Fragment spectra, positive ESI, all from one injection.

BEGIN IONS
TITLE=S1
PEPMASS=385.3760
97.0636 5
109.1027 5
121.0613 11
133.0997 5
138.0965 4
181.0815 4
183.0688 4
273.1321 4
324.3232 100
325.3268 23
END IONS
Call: [M+H]+ of C23H48N2O2; a weak lead is N,N-dimethyl-3-(octadecanoylamino)propan-1-amine oxide, CCCCCCCCCCCCCCCCCC(=O)NCCC[N+](C)(C)[O-] or something close to it. This scan alone may not settle the call. Confidence 0.53. Eluted at 474 s.
Chance of each structure for C23H48N2O2 [M+H]+: N,N-dimethyl-3-(octadecanoylamino)propan-1-amine oxide, CCCCCCCCCCCCCCCCCC(=O)NCCC[N+](C)(C)[O-]: 0.53 | CC(C)CCCCCCCCCCCCCCC(=O)NCCC[N+](C)(C)[O-]: 0.05 | other: 0.42
Fragment ions: 97.0636 C6H9O+ | 133.0997 C10H13+ | 324.3232 C21H42NO+ (C2H7NO lost)

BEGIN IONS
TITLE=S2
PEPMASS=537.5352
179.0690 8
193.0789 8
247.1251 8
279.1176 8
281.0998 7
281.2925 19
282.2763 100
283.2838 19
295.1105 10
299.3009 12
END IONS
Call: Likely formula C34H68N2O2 ([M+H]+, ion C34H69N2O2+). This scan alone may not settle the call. Confidence 0.70. Eluted at 628 s.
Chance of each structure for C34H68N2O2 [M+H]+: N-[2-(hexadecanoylamino)ethyl]hexadecanamide, CCCCCCCCCCCCCCCC(=O)NCCNC(=O)CCCCCCCCCCCCCCC: 0.25 | 2-hexyl-N-[2-(2-hexyldecanoylamino)ethyl]decanamide, CCCCCCCCC(CCCCCC)C(=O)NCCNC(=O)C(CCCCCC)CCCCCCCC: 0.03 | other: 0.72
Fragment ions: 281.2925 C18H37N2+ | 282.2763 C18H36NO+ | 299.3009 C18H39N2O+

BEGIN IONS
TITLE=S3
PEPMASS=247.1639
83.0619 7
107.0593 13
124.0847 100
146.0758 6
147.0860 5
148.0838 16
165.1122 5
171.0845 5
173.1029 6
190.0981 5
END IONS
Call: Tentative composition C12H19N6+. This scan alone may not settle the call. Confidence 0.90. Eluted at 791 s.
Fragment ions: 107.0593 C6H7N2+ | 124.0847 C6H10N3+ | 165.1122 C8H13N4+ (C4H6N2 lost)

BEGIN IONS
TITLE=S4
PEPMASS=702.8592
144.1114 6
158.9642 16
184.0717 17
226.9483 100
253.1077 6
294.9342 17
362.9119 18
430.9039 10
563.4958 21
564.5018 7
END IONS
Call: Reads as salt cluster ion (C7H14O21P2Na9+). This scan alone may not settle the call. Confidence 0.80. Eluted at 794 s.

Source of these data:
Source: Mus musculus
Acquired on: maXis
Preparation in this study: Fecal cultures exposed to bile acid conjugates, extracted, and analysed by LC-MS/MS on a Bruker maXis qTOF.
Treatment: Leu-conjugated bile acid
Material: fecal culture
Method: LC-MS maXis
Dose: 5 uM
Study: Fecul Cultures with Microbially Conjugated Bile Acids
